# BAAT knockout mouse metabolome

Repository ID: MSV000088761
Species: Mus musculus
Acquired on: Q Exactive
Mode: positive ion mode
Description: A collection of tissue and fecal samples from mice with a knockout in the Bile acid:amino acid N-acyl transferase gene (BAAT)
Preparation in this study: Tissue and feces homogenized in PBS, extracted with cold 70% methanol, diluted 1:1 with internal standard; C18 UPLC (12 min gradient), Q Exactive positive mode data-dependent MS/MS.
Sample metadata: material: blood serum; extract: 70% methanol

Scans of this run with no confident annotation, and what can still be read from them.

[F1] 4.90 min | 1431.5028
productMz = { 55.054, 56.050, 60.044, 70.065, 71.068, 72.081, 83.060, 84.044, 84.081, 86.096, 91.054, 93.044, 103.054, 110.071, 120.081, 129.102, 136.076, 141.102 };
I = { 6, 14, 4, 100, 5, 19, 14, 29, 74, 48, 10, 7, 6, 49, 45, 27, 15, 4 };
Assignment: Fragments with one fitting formula: 136.076 C8H10NO+, 129.102 C6H13N2O+, 120.081 C8H10N+, 110.071 C5H8N3+, 103.054 C8H7+, 93.044 C5H5N2+, 91.054 C7H7+, 86.096 C5H12N+, 84.081 C5H10N+, 84.044 C4H6NO+, 83.060 C4H7N2+, 72.081 C4H10N+, 70.065 C4H8N+, 56.050 C3H6N+, 55.054 C4H7+. Possible markers: 120.081 (phenylalanine immonium), 110.071 (histidine immonium), 86.096 (leucine or isoleucine immonium).

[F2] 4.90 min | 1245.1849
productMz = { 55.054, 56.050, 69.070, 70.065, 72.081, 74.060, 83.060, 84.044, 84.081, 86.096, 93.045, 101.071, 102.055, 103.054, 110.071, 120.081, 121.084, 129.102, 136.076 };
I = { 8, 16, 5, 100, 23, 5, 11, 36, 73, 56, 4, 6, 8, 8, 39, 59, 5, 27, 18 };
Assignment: Fragments with one fitting formula: 136.076 C8H10NO+, 129.102 C6H13N2O+, 120.081 C8H10N+, 110.071 C5H8N3+, 103.054 C8H7+, 102.055 C4H8NO2+, 101.071 C4H9N2O+, 86.096 C5H12N+, 84.081 C5H10N+, 84.044 C4H6NO+, 83.060 C4H7N2+, 72.081 C4H10N+, 70.065 C4H8N+, 56.050 C3H6N+, 55.054 C4H7+. Possible markers: 136.076 (tyrosine immonium), 120.081 (phenylalanine immonium), 110.071 (histidine immonium).

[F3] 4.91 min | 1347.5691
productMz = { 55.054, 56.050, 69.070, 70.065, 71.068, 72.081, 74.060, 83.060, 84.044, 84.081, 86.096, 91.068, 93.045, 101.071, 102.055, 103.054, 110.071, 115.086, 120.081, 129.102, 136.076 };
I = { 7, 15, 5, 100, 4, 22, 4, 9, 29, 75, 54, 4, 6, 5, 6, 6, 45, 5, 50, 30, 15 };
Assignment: Fragments with one fitting formula: 136.076 C8H10NO+, 129.102 C6H13N2O+, 120.081 C8H10N+, 110.071 C5H8N3+, 103.054 C8H7+, 102.055 C4H8NO2+, 93.045 C5H5N2+, 86.096 C5H12N+, 84.081 C5H10N+, 84.044 C4H6NO+, 83.060 C4H7N2+, 72.081 C4H10N+, 70.065 C4H8N+, 69.070 C5H9+, 56.050 C3H6N+, 55.054 C4H7+. Possible markers: 120.081 (phenylalanine immonium), 110.071 (histidine immonium), 86.096 (leucine or isoleucine immonium).

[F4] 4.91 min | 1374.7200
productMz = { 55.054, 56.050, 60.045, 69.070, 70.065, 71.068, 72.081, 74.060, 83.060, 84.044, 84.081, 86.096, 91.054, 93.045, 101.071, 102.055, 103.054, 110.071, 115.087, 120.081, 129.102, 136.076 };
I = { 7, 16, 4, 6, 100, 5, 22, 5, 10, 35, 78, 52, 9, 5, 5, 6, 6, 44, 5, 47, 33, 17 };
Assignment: Fragments with one fitting formula: 136.076 C8H10NO+, 129.102 C6H13N2O+, 120.081 C8H10N+, 110.071 C5H8N3+, 103.054 C8H7+, 102.055 C4H8NO2+, 101.071 C4H9N2O+, 91.054 C7H7+, 86.096 C5H12N+, 84.081 C5H10N+, 84.044 C4H6NO+, 83.060 C4H7N2+, 74.060 C3H8NO+, 72.081 C4H10N+, 70.065 C4H8N+, 69.070 C5H9+, 56.050 C3H6N+, 55.054 C4H7+. Possible markers: 136.076 (tyrosine immonium), 120.081 (phenylalanine immonium), 110.071 (histidine immonium).

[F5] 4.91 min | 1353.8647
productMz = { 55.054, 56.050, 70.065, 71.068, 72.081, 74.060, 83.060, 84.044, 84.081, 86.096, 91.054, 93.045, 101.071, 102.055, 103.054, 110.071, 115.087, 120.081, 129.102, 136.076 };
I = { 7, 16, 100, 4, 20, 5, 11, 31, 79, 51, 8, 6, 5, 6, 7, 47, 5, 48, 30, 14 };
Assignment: Fragments with one fitting formula: 136.076 C8H10NO+, 129.102 C6H13N2O+, 120.081 C8H10N+, 115.087 C5H11N2O+, 110.071 C5H8N3+, 103.054 C8H7+, 102.055 C4H8NO2+, 93.045 C5H5N2+, 91.054 C7H7+, 86.096 C5H12N+, 84.081 C5H10N+, 84.044 C4H6NO+, 83.060 C4H7N2+, 74.060 C3H8NO+, 72.081 C4H10N+, 70.065 C4H8N+, 56.050 C3H6N+, 55.054 C4H7+. Possible markers: 120.081 (phenylalanine immonium), 110.071 (histidine immonium), 86.096 (leucine or isoleucine immonium).

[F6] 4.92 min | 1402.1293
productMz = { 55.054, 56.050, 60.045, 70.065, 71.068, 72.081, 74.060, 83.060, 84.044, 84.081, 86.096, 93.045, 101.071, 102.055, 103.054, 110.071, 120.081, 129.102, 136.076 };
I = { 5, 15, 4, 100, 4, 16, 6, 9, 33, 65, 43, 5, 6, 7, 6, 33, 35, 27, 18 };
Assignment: Fragments with one fitting formula: 136.076 C8H10NO+, 129.102 C6H13N2O+, 120.081 C8H10N+, 110.071 C5H8N3+, 103.054 C8H7+, 102.055 C4H8NO2+, 101.071 C4H9N2O+, 93.045 C5H5N2+, 86.096 C5H12N+, 84.081 C5H10N+, 84.044 C4H6NO+, 83.060 C4H7N2+, 74.060 C3H8NO+, 72.081 C4H10N+, 70.065 C4H8N+, 56.050 C3H6N+. Possible markers: 136.076 (tyrosine immonium), 120.081 (phenylalanine immonium), 110.071 (histidine immonium).

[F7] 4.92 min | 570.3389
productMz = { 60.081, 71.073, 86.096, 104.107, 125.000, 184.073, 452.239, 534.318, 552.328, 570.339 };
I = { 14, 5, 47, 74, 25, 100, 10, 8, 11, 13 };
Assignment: Tentatively the lipid LPC 18:1;O3 (C26H52NO10P, [M+H]+).
Fragment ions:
  570.339: precursor
  552.328: C26H51NO9P+ (loss of H2O)
  534.318: C26H49NO8P+ (loss of 2 H2O)
  452.239: C20H39NO8P+
  125.000: C2H6O4P+
  104.107: C5H14NO+
  86.096: C5H12N+
  60.081: C3H10N+

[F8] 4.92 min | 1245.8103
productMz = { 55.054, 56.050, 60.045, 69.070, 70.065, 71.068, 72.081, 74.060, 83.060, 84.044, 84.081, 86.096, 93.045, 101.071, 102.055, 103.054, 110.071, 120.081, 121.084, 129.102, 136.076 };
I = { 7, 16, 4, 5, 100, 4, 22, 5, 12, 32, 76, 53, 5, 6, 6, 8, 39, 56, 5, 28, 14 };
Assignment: Fragments with one fitting formula: 136.076 C8H10NO+, 129.102 C6H13N2O+, 120.081 C8H10N+, 110.071 C5H8N3+, 103.054 C8H7+, 102.055 C4H8NO2+, 101.071 C4H9N2O+, 86.096 C5H12N+, 84.081 C5H10N+, 84.044 C4H6NO+, 83.060 C4H7N2+, 72.081 C4H10N+, 70.065 C4H8N+, 69.070 C5H9+, 56.050 C3H6N+, 55.054 C4H7+. Possible markers: 120.081 (phenylalanine immonium), 110.071 (histidine immonium), 86.096 (leucine or isoleucine immonium).

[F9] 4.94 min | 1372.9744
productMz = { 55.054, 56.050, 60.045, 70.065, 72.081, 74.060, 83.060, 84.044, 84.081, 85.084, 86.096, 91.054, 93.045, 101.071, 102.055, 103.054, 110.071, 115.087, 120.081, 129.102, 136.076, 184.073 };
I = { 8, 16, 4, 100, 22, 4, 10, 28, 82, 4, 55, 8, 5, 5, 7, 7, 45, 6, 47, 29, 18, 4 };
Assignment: Fragments with one fitting formula: 136.076 C8H10NO+, 129.102 C6H13N2O+, 120.081 C8H10N+, 115.087 C5H11N2O+, 110.071 C5H8N3+, 103.054 C8H7+, 102.055 C4H8NO2+, 101.071 C4H9N2O+, 93.045 C5H5N2+, 91.054 C7H7+, 86.096 C5H12N+, 84.081 C5H10N+, 84.044 C4H6NO+, 83.060 C4H7N2+, 72.081 C4H10N+, 70.065 C4H8N+, 56.050 C3H6N+, 55.054 C4H7+. Possible markers: 136.076 (tyrosine immonium), 120.081 (phenylalanine immonium), 110.071 (histidine immonium).

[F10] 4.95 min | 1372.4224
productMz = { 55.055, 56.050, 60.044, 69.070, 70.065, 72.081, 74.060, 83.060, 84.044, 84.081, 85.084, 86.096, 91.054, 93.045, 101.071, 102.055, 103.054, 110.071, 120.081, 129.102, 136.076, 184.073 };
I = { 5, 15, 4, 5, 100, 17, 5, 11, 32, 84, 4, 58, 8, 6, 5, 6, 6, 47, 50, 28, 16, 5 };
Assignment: Fragments with one fitting formula: 136.076 C8H10NO+, 129.102 C6H13N2O+, 120.081 C8H10N+, 110.071 C5H8N3+, 103.054 C8H7+, 102.055 C4H8NO2+, 93.045 C5H5N2+, 91.054 C7H7+, 86.096 C5H12N+, 84.081 C5H10N+, 84.044 C4H6NO+, 83.060 C4H7N2+, 74.060 C3H8NO+, 72.081 C4H10N+, 70.065 C4H8N+, 56.050 C3H6N+, 55.055 C4H7+. Possible markers: 136.076 (tyrosine immonium), 120.081 (phenylalanine immonium), 110.071 (histidine immonium).

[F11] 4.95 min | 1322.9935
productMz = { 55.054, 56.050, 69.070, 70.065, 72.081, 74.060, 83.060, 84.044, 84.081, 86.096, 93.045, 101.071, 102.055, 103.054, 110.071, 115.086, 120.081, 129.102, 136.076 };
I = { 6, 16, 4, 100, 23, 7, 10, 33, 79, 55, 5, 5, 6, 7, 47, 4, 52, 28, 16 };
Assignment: Fragments with one fitting formula: 136.076 C8H10NO+, 129.102 C6H13N2O+, 120.081 C8H10N+, 110.071 C5H8N3+, 103.054 C8H7+, 102.055 C4H8NO2+, 101.071 C4H9N2O+, 93.045 C5H5N2+, 86.096 C5H12N+, 84.081 C5H10N+, 84.044 C4H6NO+, 83.060 C4H7N2+, 74.060 C3H8NO+, 72.081 C4H10N+, 70.065 C4H8N+, 56.050 C3H6N+, 55.054 C4H7+. Possible markers: 136.076 (tyrosine immonium), 120.081 (phenylalanine immonium), 110.071 (histidine immonium).

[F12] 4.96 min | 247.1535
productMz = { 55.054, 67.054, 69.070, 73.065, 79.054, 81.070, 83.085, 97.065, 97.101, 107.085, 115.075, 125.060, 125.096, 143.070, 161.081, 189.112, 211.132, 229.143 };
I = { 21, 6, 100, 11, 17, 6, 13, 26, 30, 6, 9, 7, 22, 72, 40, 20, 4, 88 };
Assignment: [M+H]+ of C12H22O5; best candidate, uncertain: 9-(3-hydroxypropoxy)-9-oxononanoic acid, O=C(O)CCCCCCCC(=O)OCCCO.
Candidates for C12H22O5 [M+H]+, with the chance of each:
  9-(3-hydroxypropoxy)-9-oxononanoic acid, O=C(O)CCCCCCCC(=O)OCCCO, p=0.56
  7-(5-hydroxypentoxy)-7-oxoheptanoic acid, O=C(O)CCCCCC(=O)OCCCCCO, p=0.08
  9-(2-hydroxypropoxy)-9-oxononanoic acid, CC(O)COC(=O)CCCCCCCC(=O)O, p=0.04
  not listed, p=0.32
Fragment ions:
  229.143: C12H21O4+ (loss of H2O)
  211.132: C12H19O3+ (loss of 2 H2O)
  189.112: C9H17O4+ (loss of C3H6O)
  161.081: C7H13O4+ (loss of C5H10O)
  143.070: C7H11O3+
  125.096: C8H13O+
  125.060: C7H9O2+
  115.075: C6H11O2+
  107.085: C8H11+
  97.101: C7H13+
  97.065: C6H9O+
  83.085: C6H11+
  81.070: C6H9+
  79.054: C6H7+
  73.065: C4H9O+
  69.070: C5H9+
  67.054: C5H7+
  55.054: C4H7+

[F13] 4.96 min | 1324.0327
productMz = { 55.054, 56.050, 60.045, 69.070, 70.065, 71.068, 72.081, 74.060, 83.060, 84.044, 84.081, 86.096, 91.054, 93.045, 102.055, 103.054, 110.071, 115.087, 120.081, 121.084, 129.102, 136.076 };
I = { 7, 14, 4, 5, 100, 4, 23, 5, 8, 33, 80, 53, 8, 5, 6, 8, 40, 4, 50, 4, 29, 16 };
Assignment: Fragments with one fitting formula: 136.076 C8H10NO+, 129.102 C6H13N2O+, 120.081 C8H10N+, 110.071 C5H8N3+, 103.054 C8H7+, 102.055 C4H8NO2+, 91.054 C7H7+, 86.096 C5H12N+, 84.081 C5H10N+, 84.044 C4H6NO+, 83.060 C4H7N2+, 72.081 C4H10N+, 70.065 C4H8N+, 56.050 C3H6N+, 55.054 C4H7+. Possible markers: 136.076 (tyrosine immonium), 120.081 (phenylalanine immonium), 110.071 (histidine immonium).

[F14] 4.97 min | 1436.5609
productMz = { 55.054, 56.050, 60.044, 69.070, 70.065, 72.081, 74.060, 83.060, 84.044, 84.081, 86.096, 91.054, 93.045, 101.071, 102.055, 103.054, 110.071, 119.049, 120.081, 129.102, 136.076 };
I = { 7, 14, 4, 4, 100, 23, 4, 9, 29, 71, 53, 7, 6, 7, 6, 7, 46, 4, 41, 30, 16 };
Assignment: Fragments with one fitting formula: 136.076 C8H10NO+, 129.102 C6H13N2O+, 120.081 C8H10N+, 110.071 C5H8N3+, 103.054 C8H7+, 102.055 C4H8NO2+, 101.071 C4H9N2O+, 93.045 C5H5N2+, 91.054 C7H7+, 86.096 C5H12N+, 84.081 C5H10N+, 84.044 C4H6NO+, 83.060 C4H7N2+, 72.081 C4H10N+, 70.065 C4H8N+, 56.050 C3H6N+, 55.054 C4H7+. Possible markers: 136.076 (tyrosine immonium), 120.081 (phenylalanine immonium), 110.071 (histidine immonium).

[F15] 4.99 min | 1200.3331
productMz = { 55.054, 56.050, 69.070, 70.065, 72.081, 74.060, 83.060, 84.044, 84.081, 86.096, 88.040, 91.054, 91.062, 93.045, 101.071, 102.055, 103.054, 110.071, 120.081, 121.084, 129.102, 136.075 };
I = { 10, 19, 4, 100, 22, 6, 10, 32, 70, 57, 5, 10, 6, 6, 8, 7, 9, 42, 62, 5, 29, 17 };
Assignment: Fragments with one fitting formula: 136.075 C8H10NO+, 129.102 C6H13N2O+, 120.081 C8H10N+, 110.071 C5H8N3+, 103.054 C8H7+, 102.055 C4H8NO2+, 101.071 C4H9N2O+, 93.045 C5H5N2+, 91.054 C7H7+, 88.040 C3H6NO2+, 86.096 C5H12N+, 84.081 C5H10N+, 84.044 C4H6NO+, 83.060 C4H7N2+, 74.060 C3H8NO+, 72.081 C4H10N+, 70.065 C4H8N+, 56.050 C3H6N+, 55.054 C4H7+. Possible markers: 136.075 (tyrosine immonium), 120.081 (phenylalanine immonium), 110.071 (histidine immonium).

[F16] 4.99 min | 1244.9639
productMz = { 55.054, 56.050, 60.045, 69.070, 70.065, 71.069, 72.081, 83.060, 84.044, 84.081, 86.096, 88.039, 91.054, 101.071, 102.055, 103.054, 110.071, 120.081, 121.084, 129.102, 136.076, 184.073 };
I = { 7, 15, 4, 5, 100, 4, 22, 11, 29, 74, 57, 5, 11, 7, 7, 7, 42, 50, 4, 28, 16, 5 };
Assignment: Fragments with one fitting formula: 136.076 C8H10NO+, 129.102 C6H13N2O+, 120.081 C8H10N+, 110.071 C5H8N3+, 103.054 C8H7+, 102.055 C4H8NO2+, 101.071 C4H9N2O+, 91.054 C7H7+, 86.096 C5H12N+, 84.081 C5H10N+, 84.044 C4H6NO+, 83.060 C4H7N2+, 72.081 C4H10N+, 70.065 C4H8N+, 56.050 C3H6N+, 55.054 C4H7+. Possible markers: 136.076 (tyrosine immonium), 120.081 (phenylalanine immonium), 110.071 (histidine immonium).

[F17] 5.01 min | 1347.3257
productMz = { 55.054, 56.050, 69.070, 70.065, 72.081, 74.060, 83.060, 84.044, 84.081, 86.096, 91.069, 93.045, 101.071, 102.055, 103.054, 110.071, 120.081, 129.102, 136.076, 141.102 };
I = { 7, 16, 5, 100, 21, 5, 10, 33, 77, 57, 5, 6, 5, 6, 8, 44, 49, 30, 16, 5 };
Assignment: Fragments with one fitting formula: 136.076 C8H10NO+, 129.102 C6H13N2O+, 120.081 C8H10N+, 110.071 C5H8N3+, 103.054 C8H7+, 102.055 C4H8NO2+, 93.045 C5H5N2+, 86.096 C5H12N+, 84.081 C5H10N+, 84.044 C4H6NO+, 83.060 C4H7N2+, 72.081 C4H10N+, 70.065 C4H8N+, 56.050 C3H6N+, 55.054 C4H7+. Possible markers: 136.076 (tyrosine immonium), 120.081 (phenylalanine immonium), 110.071 (histidine immonium).

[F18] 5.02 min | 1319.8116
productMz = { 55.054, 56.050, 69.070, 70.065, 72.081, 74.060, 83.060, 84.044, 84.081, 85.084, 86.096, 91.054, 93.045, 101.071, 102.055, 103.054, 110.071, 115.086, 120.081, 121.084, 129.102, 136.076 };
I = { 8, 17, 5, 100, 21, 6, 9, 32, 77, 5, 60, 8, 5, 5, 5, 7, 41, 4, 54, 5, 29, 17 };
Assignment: Fragments with one fitting formula: 136.076 C8H10NO+, 129.102 C6H13N2O+, 120.081 C8H10N+, 110.071 C5H8N3+, 103.054 C8H7+, 101.071 C4H9N2O+, 93.045 C5H5N2+, 91.054 C7H7+, 86.096 C5H12N+, 84.081 C5H10N+, 84.044 C4H6NO+, 83.060 C4H7N2+, 74.060 C3H8NO+, 72.081 C4H10N+, 70.065 C4H8N+, 69.070 C5H9+, 56.050 C3H6N+, 55.054 C4H7+. Possible markers: 136.076 (tyrosine immonium), 120.081 (phenylalanine immonium), 110.071 (histidine immonium).

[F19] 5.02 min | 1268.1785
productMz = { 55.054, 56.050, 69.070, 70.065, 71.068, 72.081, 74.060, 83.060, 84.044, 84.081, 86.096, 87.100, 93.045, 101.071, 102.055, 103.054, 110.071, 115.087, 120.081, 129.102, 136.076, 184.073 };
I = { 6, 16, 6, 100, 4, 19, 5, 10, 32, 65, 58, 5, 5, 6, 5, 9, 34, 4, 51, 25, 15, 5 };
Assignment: Fragments with one fitting formula: 136.076 C8H10NO+, 129.102 C6H13N2O+, 120.081 C8H10N+, 110.071 C5H8N3+, 103.054 C8H7+, 102.055 C4H8NO2+, 101.071 C4H9N2O+, 86.096 C5H12N+, 84.081 C5H10N+, 84.044 C4H6NO+, 83.060 C4H7N2+, 74.060 C3H8NO+, 72.081 C4H10N+, 70.065 C4H8N+, 69.070 C5H9+, 56.050 C3H6N+, 55.054 C4H7+. Possible markers: 136.076 (tyrosine immonium), 120.081 (phenylalanine immonium), 110.071 (histidine immonium).

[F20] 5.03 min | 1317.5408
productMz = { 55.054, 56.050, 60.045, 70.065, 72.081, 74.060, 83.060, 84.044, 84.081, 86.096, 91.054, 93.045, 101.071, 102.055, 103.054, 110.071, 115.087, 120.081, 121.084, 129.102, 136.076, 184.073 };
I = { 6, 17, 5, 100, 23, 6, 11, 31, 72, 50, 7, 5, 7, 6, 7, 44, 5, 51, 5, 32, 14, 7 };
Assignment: Fragments with one fitting formula: 136.076 C8H10NO+, 129.102 C6H13N2O+, 120.081 C8H10N+, 115.087 C5H11N2O+, 110.071 C5H8N3+, 103.054 C8H7+, 102.055 C4H8NO2+, 101.071 C4H9N2O+, 91.054 C7H7+, 86.096 C5H12N+, 84.081 C5H10N+, 84.044 C4H6NO+, 83.060 C4H7N2+, 74.060 C3H8NO+, 72.081 C4H10N+, 70.065 C4H8N+, 56.050 C3H6N+, 55.054 C4H7+. Possible markers: 120.081 (phenylalanine immonium), 110.071 (histidine immonium), 84.081 (lysine or pipecolate immonium).

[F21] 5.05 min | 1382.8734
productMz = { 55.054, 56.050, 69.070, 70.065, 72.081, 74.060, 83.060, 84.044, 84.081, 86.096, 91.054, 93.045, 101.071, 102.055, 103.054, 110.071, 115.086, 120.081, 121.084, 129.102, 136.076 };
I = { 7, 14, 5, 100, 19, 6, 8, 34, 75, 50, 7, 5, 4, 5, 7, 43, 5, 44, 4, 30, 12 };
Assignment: Fragments with one fitting formula: 136.076 C8H10NO+, 129.102 C6H13N2O+, 120.081 C8H10N+, 110.071 C5H8N3+, 103.054 C8H7+, 102.055 C4H8NO2+, 93.045 C5H5N2+, 91.054 C7H7+, 86.096 C5H12N+, 84.081 C5H10N+, 84.044 C4H6NO+, 83.060 C4H7N2+, 74.060 C3H8NO+, 72.081 C4H10N+, 70.065 C4H8N+, 69.070 C5H9+, 56.050 C3H6N+, 55.054 C4H7+. Possible markers: 120.081 (phenylalanine immonium), 110.071 (histidine immonium), 84.081 (lysine or pipecolate immonium).

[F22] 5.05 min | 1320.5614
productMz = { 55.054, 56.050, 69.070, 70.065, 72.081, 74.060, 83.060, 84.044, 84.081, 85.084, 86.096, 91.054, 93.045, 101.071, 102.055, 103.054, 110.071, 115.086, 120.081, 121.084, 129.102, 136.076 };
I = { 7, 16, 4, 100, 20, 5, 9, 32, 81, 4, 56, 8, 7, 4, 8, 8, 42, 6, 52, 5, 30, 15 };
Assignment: Fragments with one fitting formula: 136.076 C8H10NO+, 129.102 C6H13N2O+, 120.081 C8H10N+, 115.086 C5H11N2O+, 110.071 C5H8N3+, 103.054 C8H7+, 102.055 C4H8NO2+, 93.045 C5H5N2+, 91.054 C7H7+, 86.096 C5H12N+, 84.081 C5H10N+, 84.044 C4H6NO+, 83.060 C4H7N2+, 74.060 C3H8NO+, 72.081 C4H10N+, 70.065 C4H8N+, 56.050 C3H6N+, 55.054 C4H7+. Possible markers: 136.076 (tyrosine immonium), 120.081 (phenylalanine immonium), 110.071 (histidine immonium).
